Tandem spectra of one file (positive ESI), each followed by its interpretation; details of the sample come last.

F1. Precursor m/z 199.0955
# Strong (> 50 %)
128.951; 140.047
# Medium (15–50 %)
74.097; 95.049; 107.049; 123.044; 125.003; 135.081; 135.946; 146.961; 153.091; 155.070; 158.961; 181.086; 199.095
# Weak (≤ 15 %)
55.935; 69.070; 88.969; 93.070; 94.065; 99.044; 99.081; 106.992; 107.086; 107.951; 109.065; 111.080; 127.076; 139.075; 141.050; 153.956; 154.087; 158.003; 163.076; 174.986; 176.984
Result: Ion C10H15O4+, likely [M+H]+ of C10H14O4; structure open. A better scan would help confirm this. tR 1.1 min.
Assigned peaks: 69.070 C5H9+ | 93.070 C7H9+ | 95.049 C6H7O+ | 99.044 C5H7O2+ | 99.081 C6H11O+ | 107.049 C7H7O+ (loss of C3H8O3) | 107.086 C8H11+ (loss of C2H4O4) | 109.065 C7H9O+ (loss of C3H6O3) | 111.080 C7H11O+ (loss of C3H4O3) | 123.044 C7H7O2+ (loss of C3H8O2) | 127.076 C7H11O2+ (loss of C3H4O2) | 135.081 C9H11O+ (loss of CH2O2 + H2O) | 139.075 C8H11O2+ (loss of C2H4O2) | 140.047 C7H8O3+• | 153.091 C9H13O2+ (loss of CH2O2) | 155.070 C8H11O3+ (loss of C2H4O) | 163.076 C10H11O2+ (loss of 2 H2O) | 181.086 C10H13O3+ (loss of H2O) | 199.095 C10H15O4+ (precursor)

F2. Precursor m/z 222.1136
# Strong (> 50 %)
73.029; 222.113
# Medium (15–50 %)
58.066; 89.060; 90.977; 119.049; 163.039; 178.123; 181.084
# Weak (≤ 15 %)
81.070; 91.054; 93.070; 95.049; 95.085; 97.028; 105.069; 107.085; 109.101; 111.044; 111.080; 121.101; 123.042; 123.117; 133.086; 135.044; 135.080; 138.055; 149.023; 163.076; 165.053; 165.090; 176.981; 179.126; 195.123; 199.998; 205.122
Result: Ion formula probably C12H16NO3+. tR 1.1 min.
Assigned peaks: 58.066 C3H8N+ | 73.029 C3H5O2+ | 81.070 C6H9+ | 91.054 C7H7+ | 93.070 C7H9+ | 95.049 C6H7O+ | 95.085 C7H11+ | 97.028 C5H5O2+ | 107.085 C8H11+ | 109.101 C8H13+ | 111.044 C6H7O2+ | 119.049 C8H7O+ | 121.101 C9H13+ | 135.044 C8H7O2+ (loss of C4H9NO) | 135.080 C9H11O+ (loss of C3H5NO2) | 149.023 C8H5O3+ (loss of C4H11N) | 163.039 C9H7O3+ (loss of C3H9N) | 163.076 C10H11O2+ (loss of C2H5NO) | 178.123 C11H16NO+ (loss of CO2) | 222.113 C12H16NO3+ (precursor)

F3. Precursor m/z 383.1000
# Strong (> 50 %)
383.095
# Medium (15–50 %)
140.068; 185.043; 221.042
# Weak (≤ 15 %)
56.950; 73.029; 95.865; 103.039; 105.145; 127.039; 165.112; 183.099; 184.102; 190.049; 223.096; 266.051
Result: Small ions: 103.039 C4H7O3+, 73.029 C3H5O2+. tR 1.0 min.

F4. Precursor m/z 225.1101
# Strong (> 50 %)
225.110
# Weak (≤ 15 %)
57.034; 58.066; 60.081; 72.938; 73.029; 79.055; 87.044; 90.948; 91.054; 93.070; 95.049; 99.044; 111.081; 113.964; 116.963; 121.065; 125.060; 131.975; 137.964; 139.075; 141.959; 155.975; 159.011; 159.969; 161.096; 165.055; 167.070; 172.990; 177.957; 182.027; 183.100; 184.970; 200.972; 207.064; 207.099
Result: Ion C10H18NaO4+, likely [M+Na]+ of C10H18O4; structure open. A better scan would help confirm this. tR 1.1 min.
Assigned peaks: 57.034 C3H5O+ | 73.029 C3H5O2+ | 79.055 C6H7+ | 87.044 C4H7O2+ | 91.054 C7H7+ | 93.070 C7H9+ | 95.049 C6H7O+ | 99.044 C5H7O2+ | 111.081 C7H11O+ | 121.065 C8H9O+ | 125.060 C7H9O2+ | 139.075 C8H11O2+ (loss of C2H7NaO2) | 183.100 C8H16NaO3+ (loss of C2H2O) | 207.099 C10H16NaO3+ (loss of H2O) | 225.110 C10H18NaO4+ (precursor)
Structure candidates for C10H18O4 [M+Na]+, most likely first: 10% Sebacic acid, O=C(O)CCCCCCCCC(=O)O | 90% not listed

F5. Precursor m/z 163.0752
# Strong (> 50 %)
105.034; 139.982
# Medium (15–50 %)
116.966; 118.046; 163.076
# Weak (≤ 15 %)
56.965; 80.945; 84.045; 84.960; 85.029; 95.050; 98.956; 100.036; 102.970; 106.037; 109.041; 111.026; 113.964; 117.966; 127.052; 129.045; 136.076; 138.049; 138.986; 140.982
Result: Ion formula C10H11O2+; adduct and structure open. tR 1.0 min.

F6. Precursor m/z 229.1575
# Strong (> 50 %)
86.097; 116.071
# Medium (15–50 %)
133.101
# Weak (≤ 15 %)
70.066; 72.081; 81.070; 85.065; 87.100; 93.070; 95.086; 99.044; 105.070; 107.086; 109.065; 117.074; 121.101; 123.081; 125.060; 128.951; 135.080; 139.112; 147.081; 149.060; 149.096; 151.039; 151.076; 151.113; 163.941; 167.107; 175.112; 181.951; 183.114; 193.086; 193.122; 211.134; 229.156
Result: Ion C11H21N2O3+, likely [M+H]+ of C11H20N2O3; structure open. Class: Carboxylic acids and derivatives. tR 1.2 min.
Assigned peaks: 70.066 C4H8N+ | 72.081 C4H10N+ | 86.097 C5H12N+ | 99.044 C5H7O2+ | 109.065 C7H9O+ | 116.071 C5H10NO2+ | 133.101 C10H13+ (loss of CH8N2O3) | 135.080 C9H11O+ (loss of C2H10N2O2) | 167.107 C10H15O2+ (loss of CH6N2O) | 229.156 C11H21N2O3+ (precursor)

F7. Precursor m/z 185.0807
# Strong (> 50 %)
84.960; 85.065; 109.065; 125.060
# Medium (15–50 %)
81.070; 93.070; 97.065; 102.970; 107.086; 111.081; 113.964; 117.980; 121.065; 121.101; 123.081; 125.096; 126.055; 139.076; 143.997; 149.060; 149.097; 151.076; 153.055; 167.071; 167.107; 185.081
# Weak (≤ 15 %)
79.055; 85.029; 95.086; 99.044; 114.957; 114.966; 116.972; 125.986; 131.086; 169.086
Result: Ion C9H13O4+, likely [M+H]+ of C9H12O4; structure open. tR 1.1 min.
Assigned peaks: 79.055 C6H7+ | 81.070 C6H9+ | 85.029 C4H5O2+ | 85.065 C5H9O+ | 93.070 C7H9+ (loss of C2H4O4) | 95.086 C7H11+ (loss of C2H2O4) | 97.065 C6H9O+ (loss of C3H4O3) | 99.044 C5H7O2+ (loss of C4H6O2) | 107.086 C8H11+ (loss of CH2O4) | 109.065 C7H9O+ (loss of C2H4O3) | 111.081 C7H11O+ (loss of C2H2O3) | 121.065 C8H9O+ (loss of CH2O2 + H2O) | 123.081 C8H11O+ (loss of CH2O3) | 125.060 C7H9O2+ (loss of C2H4O2) | 139.076 C8H11O2+ (loss of CH2O2) | 149.060 C9H9O2+ (loss of 2 H2O) | 153.055 C8H9O3+ (loss of CH4O) | 167.071 C9H11O3+ (loss of H2O) | 185.081 C9H13O4+ (precursor)

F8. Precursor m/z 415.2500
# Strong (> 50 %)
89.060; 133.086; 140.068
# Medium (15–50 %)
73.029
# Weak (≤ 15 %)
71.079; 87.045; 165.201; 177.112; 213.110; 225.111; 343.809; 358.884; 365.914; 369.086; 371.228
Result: Small ions: 89.060 C4H9O2+, 73.029 C3H5O2+. tR 1.1 min.

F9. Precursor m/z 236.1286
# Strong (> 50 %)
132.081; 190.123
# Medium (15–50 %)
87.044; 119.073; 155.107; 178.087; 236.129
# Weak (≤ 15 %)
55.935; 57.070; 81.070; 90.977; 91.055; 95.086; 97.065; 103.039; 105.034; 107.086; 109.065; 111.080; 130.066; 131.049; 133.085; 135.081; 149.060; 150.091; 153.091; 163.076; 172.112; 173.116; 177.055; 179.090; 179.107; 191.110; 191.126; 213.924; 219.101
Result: Likely 2-(3-oxobutylamino)-3-phenylpropanoic acid, CC(=O)CCNC(Cc1ccccc1)C(=O)O (C13H17NO3, [M+H]+). Class: Carboxylic acids and derivatives. tR 1.1 min.
Assigned peaks: 57.070 C4H9+ | 87.044 C4H7O2+ | 91.055 C7H7+ benzyl/tropylium | 105.034 C7H5O+ | 119.073 C8H9N+• | 132.081 C9H10N+ | 153.091 C9H13O2+ (loss of C4H5NO) | 155.107 C9H15O2+ (loss of C4H3NO) | 172.112 C12H14N+ (loss of CH2O2 + H2O) | 177.055 C10H9O3+ (loss of C3H9N) | 178.087 C10H12NO2+ (*CNC(Cc1ccccc1)C(=O)O) | 179.107 C11H15O2+ (loss of C2H3NO) | 190.123 C12H16NO+ (loss of CH2O2) | 236.129 C13H18NO3+ (precursor)
Structure candidates for C13H17NO3 [M+H]+, most likely first: 71% 2-(3-oxobutylamino)-3-phenylpropanoic acid, CC(=O)CCNC(Cc1ccccc1)C(=O)O | 4% 2-amino-3-[4-(3-oxobutyl)phenyl]propanoic acid, CC(=O)CCc1ccc(CC(N)C(=O)O)cc1 | 25% not listed

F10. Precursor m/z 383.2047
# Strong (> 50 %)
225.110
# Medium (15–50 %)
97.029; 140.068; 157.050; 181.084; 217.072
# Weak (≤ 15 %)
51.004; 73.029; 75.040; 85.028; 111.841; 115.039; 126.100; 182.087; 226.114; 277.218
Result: Small ions: 115.039 C5H7O3+, 73.029 C3H5O2+. tR 1.2 min.

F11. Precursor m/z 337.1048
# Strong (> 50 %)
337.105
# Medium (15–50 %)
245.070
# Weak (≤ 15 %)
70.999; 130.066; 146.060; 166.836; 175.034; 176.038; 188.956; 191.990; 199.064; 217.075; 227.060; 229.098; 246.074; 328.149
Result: Ion formula probably C18H18NaO5+. A better scan would help confirm this. tR 1.0 min.

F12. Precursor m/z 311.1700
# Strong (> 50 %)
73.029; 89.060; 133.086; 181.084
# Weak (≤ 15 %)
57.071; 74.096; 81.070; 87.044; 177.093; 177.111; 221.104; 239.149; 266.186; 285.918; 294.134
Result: [M+H]+ of C13H26O8; a weak lead is O=COCCOCCOCCOCCOCCOCCO or something close to it. Class: Carboxylic acids and derivatives. tR 1.2 min.
Assigned peaks: 57.071 C4H9+ | 73.029 C3H5O2+ | 81.070 C6H9+ | 87.044 C4H7O2+ | 89.060 C4H9O2+ | 133.086 C6H13O3+ | 177.111 C8H17O4+ | 221.104 C9H17O6+ (loss of C4H10O2) | 239.149 C10H23O6+ (loss of C3H4O2)
Structure candidates for C13H26O8 [M+H]+, most likely first: 40% O=COCCOCCOCCOCCOCCOCCO | 3% O=C(O)CCOCCOCCOCCOCCOCCO | 57% not listed

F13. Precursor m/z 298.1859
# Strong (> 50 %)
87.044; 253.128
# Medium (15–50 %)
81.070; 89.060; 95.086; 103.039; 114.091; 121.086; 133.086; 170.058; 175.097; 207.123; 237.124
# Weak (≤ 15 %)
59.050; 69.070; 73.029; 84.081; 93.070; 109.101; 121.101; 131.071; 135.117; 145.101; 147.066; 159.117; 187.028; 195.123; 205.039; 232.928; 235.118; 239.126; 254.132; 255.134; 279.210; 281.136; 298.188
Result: Ion C12H28NO7+, likely [M+NH4]+ of C12H24O7; structure open. A better scan would help confirm this. tR 1.0 min.
Assigned peaks: 59.050 C3H7O+ | 81.070 C6H9+ | 87.044 C4H7O2+ | 89.060 C4H9O2+ | 93.070 C7H9+ | 95.086 C7H11+ | 103.039 C4H7O3+ | 109.101 C8H13+ | 121.086 C5H13O3+ | 131.071 C6H11O3+ | 133.086 C6H13O3+ | 135.117 C10H15+ | 145.101 C11H13+ | 147.066 C6H11O4+ | 195.123 C8H19O5+ | 207.123 C9H19O5+ (loss of C3H9NO2) | 235.118 C10H19O6+ (loss of C2H9NO) | 253.128 C10H21O7+ (loss of C2H7N) | 298.188 C12H28NO7+ (precursor)

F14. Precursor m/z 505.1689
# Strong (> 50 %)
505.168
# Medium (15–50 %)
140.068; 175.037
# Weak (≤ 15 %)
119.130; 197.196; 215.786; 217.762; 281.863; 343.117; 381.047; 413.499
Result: Ion formula probably C23H30NaO11+. A better scan would help confirm this. tR 1.0 min.

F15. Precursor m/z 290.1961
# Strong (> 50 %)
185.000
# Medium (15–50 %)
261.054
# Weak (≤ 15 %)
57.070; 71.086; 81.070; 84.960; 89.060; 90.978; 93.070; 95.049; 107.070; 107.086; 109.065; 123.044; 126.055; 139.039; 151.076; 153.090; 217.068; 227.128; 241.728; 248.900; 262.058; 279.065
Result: Ion formula C14H28NO5+; adduct and structure open. A better scan would help confirm this. Some main peaks are unassigned, so the spectrum may be mixed. tR 1.0 min.

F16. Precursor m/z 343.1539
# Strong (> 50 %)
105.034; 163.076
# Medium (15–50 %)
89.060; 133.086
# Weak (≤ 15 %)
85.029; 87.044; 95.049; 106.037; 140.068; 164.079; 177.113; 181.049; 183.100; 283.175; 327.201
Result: [M+H]+ of C20H22O5; best candidate, uncertain: Di(propylene glycol) dibenzoate, CC(COCC(C)OC(=O)c1ccccc1)OC(=O)c1ccccc1. Class: Benzene and substituted derivatives. tR 1.1 min.
Assigned peaks: 87.044 C4H7O2+ | 105.034 C7H5O+ | 163.076 C10H11O2+ | 181.049 C9H9O4+
Structure candidates for C20H22O5 [M+H]+, most likely first: 58% Di(propylene glycol) dibenzoate, CC(COCC(C)OC(=O)c1ccccc1)OC(=O)c1ccccc1 | 11% 2-(2-benzoyloxypropoxy)propyl benzoate, CC(COC(=O)c1ccccc1)OCC(C)OC(=O)c1ccccc1 | 10% 3-(3-benzoyloxypropoxy)propyl benzoate, O=C(OCCCOCCCOC(=O)c1ccccc1)c1ccccc1 | 9% 2-(1-benzoyloxypropan-2-yloxy)propyl benzoate, CC(COC(=O)c1ccccc1)OC(C)COC(=O)c1ccccc1 | 12% not listed

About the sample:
Organism or sample type: Homo sapiens
Instrument: Q Exactive
Method: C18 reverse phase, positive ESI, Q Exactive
Time: day 0
Material: feces
Extract: ethanol-water (9:1)
